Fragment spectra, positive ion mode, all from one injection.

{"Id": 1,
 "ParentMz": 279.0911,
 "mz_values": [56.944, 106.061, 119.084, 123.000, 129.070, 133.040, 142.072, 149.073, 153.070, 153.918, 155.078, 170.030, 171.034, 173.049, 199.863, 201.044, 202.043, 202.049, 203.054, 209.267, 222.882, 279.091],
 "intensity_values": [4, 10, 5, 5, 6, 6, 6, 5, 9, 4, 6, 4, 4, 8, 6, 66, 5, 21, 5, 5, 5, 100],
 "ann": ["", "", "", "C6H4OP+ loss of C12H12", "", "", "", "", "", "", "", "", "", "", "", "C12H10OP+ loss of C6H6", "", "", "", "", "", "C18H16OP+ (precursor)"]}
Interpretation: [M+H]+ of C18H15OP; best candidate, uncertain: Triphenylphosphine oxide, O=P(c1ccccc1)(c1ccccc1)c1ccccc1. RT 635 s. Collision energy 15.
Candidates for C18H15OP [M+H]+, with the chance of each: Triphenylphosphine oxide, O=P(c1ccccc1)(c1ccccc1)c1ccccc1: 0.61; something else: 0.39

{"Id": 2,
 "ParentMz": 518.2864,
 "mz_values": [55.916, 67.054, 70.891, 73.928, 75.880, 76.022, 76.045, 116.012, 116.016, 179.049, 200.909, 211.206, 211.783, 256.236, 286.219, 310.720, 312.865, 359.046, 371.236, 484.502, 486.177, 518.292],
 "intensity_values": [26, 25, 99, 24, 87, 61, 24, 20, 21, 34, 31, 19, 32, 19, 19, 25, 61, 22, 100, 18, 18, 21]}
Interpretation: Tentative composition C24H44N3O7S+. A better scan would help confirm this. Some main peaks are unassigned, so the spectrum may be mixed. RT 635 s. Collision energy 15.

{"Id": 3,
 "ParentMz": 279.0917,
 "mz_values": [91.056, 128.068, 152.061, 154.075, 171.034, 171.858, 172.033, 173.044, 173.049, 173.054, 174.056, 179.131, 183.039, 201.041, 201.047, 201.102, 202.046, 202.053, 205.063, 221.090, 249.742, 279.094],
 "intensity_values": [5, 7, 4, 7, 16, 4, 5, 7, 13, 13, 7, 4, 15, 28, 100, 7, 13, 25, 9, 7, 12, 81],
 "ann": ["", "", "", "", "", "", "", "", "", "", "", "", "", "", "C12H10OP+ loss of C6H6", "", "", "", "", "", "", "C18H16OP+ (precursor)"]}
Interpretation: [M+H]+ of C18H15OP; best candidate, uncertain: Triphenylphosphine oxide, O=P(c1ccccc1)(c1ccccc1)c1ccccc1. Class: Benzene and substituted derivatives. A better scan would help confirm this. RT 636 s. Collision energy 15.
Candidates for C18H15OP [M+H]+, with the chance of each: Triphenylphosphine oxide, O=P(c1ccccc1)(c1ccccc1)c1ccccc1: 0.67; something else: 0.33

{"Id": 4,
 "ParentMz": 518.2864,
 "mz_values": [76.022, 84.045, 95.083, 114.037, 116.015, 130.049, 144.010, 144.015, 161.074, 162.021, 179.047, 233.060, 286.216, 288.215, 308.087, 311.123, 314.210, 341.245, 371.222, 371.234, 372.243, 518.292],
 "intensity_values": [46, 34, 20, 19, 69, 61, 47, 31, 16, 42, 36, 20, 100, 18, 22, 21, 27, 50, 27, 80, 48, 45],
 "ann": ["C2H6NS+", "C4H6NO+", "", "C5H8NS+", "C4H6NOS+", "C5H8NO3+", "C5H6NO2S+", "", "C6H13N2OS+", "C5H8NO3S+", "", "", "", "C15H30NO4+", "C10H18N3O6S+", "", "C17H32NO2S+", "", "", "", "", "C24H44N3O7S+ (precursor)"]}
Interpretation: Ion C24H44N3O7S+, likely [M+H]+ of C24H43N3O7S; structure open. RT 636 s. Collision energy 15.
Candidates for C24H43N3O7S [M+H]+, with the chance of each: CCCCCCCCCCCCCC(=O)NC(CCC(=O)NC(CS)C(=O)NCC(=O)O)C(=O)O: 0.44; CCCCCCCCCCCCCC(=O)OC(=O)C(N)CCC(=O)NC(CS)C(=O)NCC(=O)O: 0.03; something else: 0.53

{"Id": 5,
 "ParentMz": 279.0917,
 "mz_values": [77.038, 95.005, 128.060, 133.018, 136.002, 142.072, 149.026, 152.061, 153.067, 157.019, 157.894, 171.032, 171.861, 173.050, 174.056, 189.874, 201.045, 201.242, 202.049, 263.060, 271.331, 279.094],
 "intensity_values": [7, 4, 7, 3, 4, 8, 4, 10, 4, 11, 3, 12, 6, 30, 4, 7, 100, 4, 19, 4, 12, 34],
 "ann": ["", "", "", "", "", "", "", "", "", "", "", "", "", "", "", "", "C12H10OP+ loss of C6H6", "", "", "", "", "C18H16OP+ (precursor)"]}
Interpretation: [M+H]+ of C18H15OP, probably Triphenylphosphine oxide, O=P(c1ccccc1)(c1ccccc1)c1ccccc1. Class: Benzene and substituted derivatives. RT 636 s. Collision energy 15.
Candidates for C18H15OP [M+H]+, with the chance of each: Triphenylphosphine oxide, O=P(c1ccccc1)(c1ccccc1)c1ccccc1: 0.70; something else: 0.30

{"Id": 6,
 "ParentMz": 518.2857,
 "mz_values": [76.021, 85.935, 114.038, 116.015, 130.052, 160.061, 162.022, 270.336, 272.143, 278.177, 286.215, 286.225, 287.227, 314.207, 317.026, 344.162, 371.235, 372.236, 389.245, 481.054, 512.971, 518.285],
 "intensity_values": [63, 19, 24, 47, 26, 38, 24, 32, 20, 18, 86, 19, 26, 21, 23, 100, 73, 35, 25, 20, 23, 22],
 "ann": ["C2H6NS+", "", "C5H8NS+", "C4H6NOS+", "", "C6H10NO4+", "C5H8NO3S+", "", "", "", "", "C18H28N3+", "", "C15H28N3O4+", "", "C15H26N3O4S+ loss of C9H18O3", "", "", "C19H37N2O4S+ loss of C5H7NO3", "", "", "C24H44N3O7S+ (precursor)"]}
Interpretation: Ion C24H44N3O7S+, likely [M+H]+ of C24H43N3O7S; structure open. A better scan would help confirm this. RT 637 s. Collision energy 15.
Candidates for C24H43N3O7S [M+H]+, with the chance of each: CCCCCCCCCCCCCC(=O)NC(CCC(=O)NC(CS)C(=O)NCC(=O)O)C(=O)O: 0.27; something else: 0.73

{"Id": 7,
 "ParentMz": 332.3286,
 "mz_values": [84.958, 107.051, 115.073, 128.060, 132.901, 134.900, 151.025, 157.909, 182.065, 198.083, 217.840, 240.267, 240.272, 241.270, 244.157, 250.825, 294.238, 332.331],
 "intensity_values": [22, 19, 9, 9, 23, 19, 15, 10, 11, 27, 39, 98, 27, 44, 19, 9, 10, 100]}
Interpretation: [M]+ of C23H42N; a weak lead is Benzyl-dimethyl-tetradecylammonium, CCCCCCCCCCCCCC[N+](C)(C)Cc1ccccc1 or something close to it. Some main peaks are unassigned, so the spectrum may be mixed. RT 638 s. Collision energy 15.

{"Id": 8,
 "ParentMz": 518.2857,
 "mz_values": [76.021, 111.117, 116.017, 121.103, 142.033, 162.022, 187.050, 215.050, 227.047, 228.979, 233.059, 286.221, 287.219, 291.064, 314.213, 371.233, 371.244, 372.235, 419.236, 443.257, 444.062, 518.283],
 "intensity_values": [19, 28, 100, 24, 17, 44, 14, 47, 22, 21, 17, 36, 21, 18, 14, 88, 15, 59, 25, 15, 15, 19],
 "ann": ["C2H6NS+", "C8H15+", "C4H6NOS+", "", "", "C5H8NO3S+", "C10H7N2O2+", "", "", "C8H5O6S+", "", "C16H32NOS+", "C16H31O4+", "C10H15N2O6S+", "C17H32NO2S+", "", "", "", "", "C22H39N2O5S+ loss of C2H5NO2", "", "C24H44N3O7S+ (precursor)"]}
Interpretation: Ion C24H44N3O7S+, likely [M+H]+ of C24H43N3O7S; structure open. A better scan would help confirm this. RT 639 s. Collision energy 15.
Candidates for C24H43N3O7S [M+H]+, with the chance of each: CCCCCCCCCCCCCC(=O)NC(CCC(=O)NC(CS)C(=O)NCC(=O)O)C(=O)O: 0.27; something else: 0.73

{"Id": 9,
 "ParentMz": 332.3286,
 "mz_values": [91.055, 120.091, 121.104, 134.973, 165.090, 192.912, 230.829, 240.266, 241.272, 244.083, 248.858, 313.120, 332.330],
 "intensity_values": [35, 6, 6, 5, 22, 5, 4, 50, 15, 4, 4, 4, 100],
 "ann": ["C7H7+", "", "", "", "", "", "", "C16H34N+ loss of C7H8", "", "", "", "", "C23H42N+ (precursor)"]}
Interpretation: Benzyl-dimethyl-tetradecylammonium, CCCCCCCCCCCCCC[N+](C)(C)Cc1ccccc1 or a close isomer (C23H42N, [M]+). A better scan would help confirm this. RT 639 s. Collision energy 15.
Candidates, with the chance of each: Benzyl-dimethyl-tetradecylammonium, CCCCCCCCCCCCCC[N+](C)(C)Cc1ccccc1 as [M]+: 0.39; N-benzylhexadecan-1-amine, CCCCCCCCCCCCCCCCNCc1ccccc1 as [M+H]+: 0.04; Piptamine(antibiotic), CCCCCCCCCCCCCCCN(C)Cc1ccccc1 as [M+H]+: 0.03; something else: 0.54

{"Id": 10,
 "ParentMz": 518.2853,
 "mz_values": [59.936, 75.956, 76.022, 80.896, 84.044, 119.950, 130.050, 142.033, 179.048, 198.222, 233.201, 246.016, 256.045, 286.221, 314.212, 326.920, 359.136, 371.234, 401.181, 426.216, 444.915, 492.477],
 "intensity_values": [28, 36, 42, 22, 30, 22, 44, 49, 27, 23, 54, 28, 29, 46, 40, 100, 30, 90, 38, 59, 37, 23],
 "ann": ["", "", "C2H6NS+", "", "C4H6NO+", "", "C5H8NO3+", "", "", "C13H28N+", "C15H25N2+", "", "", "C16H32NOS+", "C17H32NO2S+", "", "", "", "", "", "", ""]}
Interpretation: Ion C24H44N3O7S+, likely [M+H]+ of C24H43N3O7S; structure open. A better scan would help confirm this. RT 639 s. Collision energy 15.
Candidates for C24H43N3O7S [M+H]+, with the chance of each: CCCCCCCCCCCCCC(=O)NC(CCC(=O)NC(CS)C(=O)NCC(=O)O)C(=O)O: 0.27; something else: 0.73

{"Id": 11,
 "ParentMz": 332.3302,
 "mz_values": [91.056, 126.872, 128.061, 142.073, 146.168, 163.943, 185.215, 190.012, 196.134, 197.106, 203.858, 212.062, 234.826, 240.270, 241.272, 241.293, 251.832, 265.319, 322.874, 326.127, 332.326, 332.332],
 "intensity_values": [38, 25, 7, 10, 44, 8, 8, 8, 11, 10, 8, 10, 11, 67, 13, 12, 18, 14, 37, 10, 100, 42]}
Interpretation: Benzyl-dimethyl-tetradecylammonium, CCCCCCCCCCCCCC[N+](C)(C)Cc1ccccc1 or a close isomer (C23H42N, [M]+). Some main peaks are unassigned, so the spectrum may be mixed. RT 640 s. Collision energy 15.

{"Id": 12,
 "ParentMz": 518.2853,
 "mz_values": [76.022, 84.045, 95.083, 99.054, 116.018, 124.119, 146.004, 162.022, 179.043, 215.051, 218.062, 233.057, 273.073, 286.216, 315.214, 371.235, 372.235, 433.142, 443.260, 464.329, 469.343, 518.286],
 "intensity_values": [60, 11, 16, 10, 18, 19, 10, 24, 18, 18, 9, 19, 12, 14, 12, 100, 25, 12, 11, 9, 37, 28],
 "ann": ["C2H6NS+", "C4H6NO+", "C7H11+", "C4H7N2O+", "C4H6NOS+", "", "", "C5H8NO3S+", "C8H7N2O3+", "", "C12H12NOS+", "", "", "", "", "", "", "", "", "", "", "C24H44N3O7S+ (precursor)"]}
Interpretation: Ion C24H44N3O7S+, likely [M+H]+ of C24H43N3O7S; structure open. A better scan would help confirm this. RT 640 s. Collision energy 15.
Candidates for C24H43N3O7S [M+H]+, with the chance of each: CCCCCCCCCCCCCC(=O)NC(CCC(=O)NC(CS)C(=O)NCC(=O)O)C(=O)O: 0.27; something else: 0.73

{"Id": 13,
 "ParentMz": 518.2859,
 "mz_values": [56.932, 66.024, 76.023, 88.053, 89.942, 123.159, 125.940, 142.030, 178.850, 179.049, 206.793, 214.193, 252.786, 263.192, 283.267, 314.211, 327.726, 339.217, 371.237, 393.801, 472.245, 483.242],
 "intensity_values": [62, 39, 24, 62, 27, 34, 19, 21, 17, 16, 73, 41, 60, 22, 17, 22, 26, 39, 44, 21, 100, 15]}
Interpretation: Tentative composition C24H44N3O7S+. A better scan would help confirm this. RT 641 s. Collision energy 15.

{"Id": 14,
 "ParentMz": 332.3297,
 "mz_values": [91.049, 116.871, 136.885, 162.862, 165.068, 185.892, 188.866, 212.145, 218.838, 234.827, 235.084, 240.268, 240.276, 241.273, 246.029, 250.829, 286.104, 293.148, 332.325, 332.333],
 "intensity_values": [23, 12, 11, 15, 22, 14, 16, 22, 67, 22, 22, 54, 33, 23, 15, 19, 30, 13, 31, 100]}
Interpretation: Tentative composition C23H42N+. Some main peaks are unassigned, so the spectrum may be mixed. RT 641 s. Collision energy 15.

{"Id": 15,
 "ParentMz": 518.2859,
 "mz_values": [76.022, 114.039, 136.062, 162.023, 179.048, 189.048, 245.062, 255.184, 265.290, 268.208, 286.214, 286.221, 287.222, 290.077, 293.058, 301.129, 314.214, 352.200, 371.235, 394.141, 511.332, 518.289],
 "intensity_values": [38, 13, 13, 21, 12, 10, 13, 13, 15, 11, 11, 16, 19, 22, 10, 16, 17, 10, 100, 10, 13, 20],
 "ann": ["C2H6NS+", "C5H8NS+", "", "", "", "", "", "C17H23N2+", "C19H37+", "", "", "C16H32NOS+", "C16H31O4+", "C10H16N3O5S+", "", "", "C17H32NO2S+", "", "", "", "", "C24H44N3O7S+ (precursor)"]}
Interpretation: Ion C24H44N3O7S+, likely [M+H]+ of C24H43N3O7S; structure open. A better scan would help confirm this. RT 641 s. Collision energy 15.
Candidates for C24H43N3O7S [M+H]+, with the chance of each: CCCCCCCCCCCCCC(=O)NC(CCC(=O)NC(CS)C(=O)NCC(=O)O)C(=O)O: 0.27; something else: 0.73

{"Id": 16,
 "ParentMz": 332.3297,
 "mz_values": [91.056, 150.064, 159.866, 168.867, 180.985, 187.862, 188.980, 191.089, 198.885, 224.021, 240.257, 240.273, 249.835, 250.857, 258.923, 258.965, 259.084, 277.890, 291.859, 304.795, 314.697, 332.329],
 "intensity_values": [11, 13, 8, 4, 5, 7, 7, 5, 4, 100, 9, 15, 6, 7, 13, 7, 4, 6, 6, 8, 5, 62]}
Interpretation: Tentative composition C23H42N+. Some main peaks are unassigned, so the spectrum may be mixed. RT 641 s. Collision energy 15.

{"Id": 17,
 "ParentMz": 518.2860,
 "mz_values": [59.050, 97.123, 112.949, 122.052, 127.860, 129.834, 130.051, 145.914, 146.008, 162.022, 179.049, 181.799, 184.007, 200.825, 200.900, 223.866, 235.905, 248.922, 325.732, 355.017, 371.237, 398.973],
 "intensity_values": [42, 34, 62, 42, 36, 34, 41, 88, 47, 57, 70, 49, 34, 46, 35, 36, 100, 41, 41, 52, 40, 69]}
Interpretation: Tentative composition C24H44N3O7S+. A better scan would help confirm this. Some main peaks are unassigned, so the spectrum may be mixed. RT 642 s. Collision energy 15.

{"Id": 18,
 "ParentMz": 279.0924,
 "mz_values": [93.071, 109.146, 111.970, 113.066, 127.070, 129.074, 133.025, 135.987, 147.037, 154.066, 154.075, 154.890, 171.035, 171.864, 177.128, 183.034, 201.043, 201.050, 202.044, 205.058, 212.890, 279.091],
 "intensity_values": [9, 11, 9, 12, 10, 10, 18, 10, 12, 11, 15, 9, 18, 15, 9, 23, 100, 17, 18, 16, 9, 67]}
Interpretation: Tentative composition C18H16OP+. Some main peaks are unassigned, so the spectrum may be mixed. RT 642 s. Collision energy 15.

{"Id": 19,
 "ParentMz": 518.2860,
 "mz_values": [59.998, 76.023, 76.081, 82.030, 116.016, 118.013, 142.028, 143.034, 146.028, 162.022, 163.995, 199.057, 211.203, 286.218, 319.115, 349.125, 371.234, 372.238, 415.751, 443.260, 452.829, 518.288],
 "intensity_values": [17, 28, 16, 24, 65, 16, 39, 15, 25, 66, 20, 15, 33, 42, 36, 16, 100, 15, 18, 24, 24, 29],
 "ann": ["", "C2H6NS+", "", "C4H4NO+", "C4H6NOS+", "C3H4NO4+", "", "", "C5H8NO2S+", "C5H8NO3S+", "", "", "", "", "", "", "", "", "", "", "", "C24H44N3O7S+ (precursor)"]}
Interpretation: Ion C24H44N3O7S+, likely [M+H]+ of C24H43N3O7S; structure open. A better scan would help confirm this. RT 642 s. Collision energy 15.
Candidates for C24H43N3O7S [M+H]+, with the chance of each: CCCCCCCCCCCCCC(=O)NC(CCC(=O)NC(CS)C(=O)NCC(=O)O)C(=O)O: 0.27; something else: 0.73

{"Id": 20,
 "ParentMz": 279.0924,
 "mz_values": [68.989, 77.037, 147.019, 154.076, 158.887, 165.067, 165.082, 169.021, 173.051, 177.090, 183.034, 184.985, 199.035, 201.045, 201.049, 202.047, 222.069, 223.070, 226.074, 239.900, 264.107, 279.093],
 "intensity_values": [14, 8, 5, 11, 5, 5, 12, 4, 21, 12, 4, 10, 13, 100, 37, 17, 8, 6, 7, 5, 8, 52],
 "ann": ["", "", "", "", "", "", "", "", "", "", "", "", "", "C12H10OP+ loss of C6H6", "", "", "", "", "", "", "", "C18H16OP+ (precursor)"]}
Interpretation: [M+H]+ of C18H15OP; best candidate, uncertain: Triphenylphosphine oxide, O=P(c1ccccc1)(c1ccccc1)c1ccccc1. RT 643 s. Collision energy 15.
Candidates for C18H15OP [M+H]+, with the chance of each: Triphenylphosphine oxide, O=P(c1ccccc1)(c1ccccc1)c1ccccc1: 0.61; something else: 0.39

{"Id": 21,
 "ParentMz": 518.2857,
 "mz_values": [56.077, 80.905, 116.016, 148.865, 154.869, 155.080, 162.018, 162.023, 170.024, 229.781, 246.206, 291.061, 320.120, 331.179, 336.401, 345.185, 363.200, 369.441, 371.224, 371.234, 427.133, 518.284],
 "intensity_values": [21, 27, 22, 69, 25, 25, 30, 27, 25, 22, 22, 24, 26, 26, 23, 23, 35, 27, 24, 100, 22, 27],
 "ann": ["", "", "C4H6NOS+", "", "", "C7H11N2O2+", "", "C5H8NO3S+", "", "", "C13H28NO3+", "C10H15N2O6S+", "", "", "", "", "C21H31O3S+ loss of C3H13N3O4", "", "", "", "", "C24H44N3O7S+ (precursor)"]}
Interpretation: Ion C24H44N3O7S+, likely [M+H]+ of C24H43N3O7S; structure open. A better scan would help confirm this. RT 643 s. Collision energy 15.
Candidates for C24H43N3O7S [M+H]+, with the chance of each: CCCCCCCCCCCCCC(=O)NC(CCC(=O)NC(CS)C(=O)NCC(=O)O)C(=O)O: 0.27; something else: 0.73

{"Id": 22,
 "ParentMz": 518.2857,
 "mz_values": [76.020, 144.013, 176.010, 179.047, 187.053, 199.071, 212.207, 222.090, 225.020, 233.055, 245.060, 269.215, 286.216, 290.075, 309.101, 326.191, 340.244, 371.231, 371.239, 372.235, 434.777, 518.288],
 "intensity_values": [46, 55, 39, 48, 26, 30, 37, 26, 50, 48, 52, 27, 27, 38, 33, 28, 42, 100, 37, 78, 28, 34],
 "ann": ["C2H6NS+", "", "", "", "", "C8H11N2O4+", "", "", "C10H9O4S+", "C11H9N2O4+", "", "", "", "", "C12H21O7S+", "", "", "", "", "", "", "C24H44N3O7S+ (precursor)"]}
Interpretation: Ion C24H44N3O7S+, likely [M+H]+ of C24H43N3O7S; structure open. A better scan would help confirm this. RT 643 s. Collision energy 15.
Candidates for C24H43N3O7S [M+H]+, with the chance of each: CCCCCCCCCCCCCC(=O)NC(CCC(=O)NC(CS)C(=O)NCC(=O)O)C(=O)O: 0.27; something else: 0.73

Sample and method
MS platform: Waters SYNAPT G2-S
